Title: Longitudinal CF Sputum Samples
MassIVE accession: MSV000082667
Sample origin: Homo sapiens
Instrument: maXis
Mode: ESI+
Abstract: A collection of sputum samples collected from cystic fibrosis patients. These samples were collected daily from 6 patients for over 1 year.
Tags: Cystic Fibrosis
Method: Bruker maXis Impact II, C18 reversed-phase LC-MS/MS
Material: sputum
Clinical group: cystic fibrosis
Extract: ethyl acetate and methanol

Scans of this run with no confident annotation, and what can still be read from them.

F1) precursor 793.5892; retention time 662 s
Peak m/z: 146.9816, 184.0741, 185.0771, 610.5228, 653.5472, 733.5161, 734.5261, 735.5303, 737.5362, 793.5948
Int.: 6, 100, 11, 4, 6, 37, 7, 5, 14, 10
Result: Tentatively the lipid PC O-38:6 (C46H82NO7P, [M+H]+). The selected precursor is its M+1 isotope peak.

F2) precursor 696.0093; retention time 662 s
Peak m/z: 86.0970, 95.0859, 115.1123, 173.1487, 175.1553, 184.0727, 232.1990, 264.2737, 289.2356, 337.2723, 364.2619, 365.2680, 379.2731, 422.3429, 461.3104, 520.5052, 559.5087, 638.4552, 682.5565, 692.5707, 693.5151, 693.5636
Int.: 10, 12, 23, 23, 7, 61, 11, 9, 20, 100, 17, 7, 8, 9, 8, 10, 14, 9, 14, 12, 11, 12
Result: Fragments with one fitting formula: 115.1123 C7H15O+, 95.0859 C7H11+, 86.0970 C5H12N+. No formula scored well. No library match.

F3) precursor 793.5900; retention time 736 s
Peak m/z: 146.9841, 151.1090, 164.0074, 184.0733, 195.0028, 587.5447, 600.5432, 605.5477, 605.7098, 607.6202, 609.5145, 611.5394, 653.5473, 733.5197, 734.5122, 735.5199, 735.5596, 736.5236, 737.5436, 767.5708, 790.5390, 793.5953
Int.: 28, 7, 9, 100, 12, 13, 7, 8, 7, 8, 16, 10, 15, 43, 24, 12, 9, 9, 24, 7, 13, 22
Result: Tentatively the lipid PC O-38:6 (C46H82NO7P, [M+H]+). The selected precursor is its M+1 isotope peak.

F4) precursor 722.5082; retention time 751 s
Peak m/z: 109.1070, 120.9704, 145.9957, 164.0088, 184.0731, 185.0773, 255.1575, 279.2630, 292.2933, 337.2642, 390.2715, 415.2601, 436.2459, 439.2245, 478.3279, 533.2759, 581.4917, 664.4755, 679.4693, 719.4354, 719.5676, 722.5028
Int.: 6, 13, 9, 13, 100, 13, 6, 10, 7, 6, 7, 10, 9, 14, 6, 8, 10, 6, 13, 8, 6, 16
annotation: -, -, -, -, -, -, C14H23O4+, -, -, -, -, C22H40O5P+, C20H39NO7P+, C23H36O6P+, C24H49NO6P+, -, C39H65O3+, -, C39H68O7P+ (C2H5N lost), -, -, C41H73NO7P+ precursor
Result: Best ion formula, uncertain: C41H73NO7P+. Class: Glycerophospholipids.
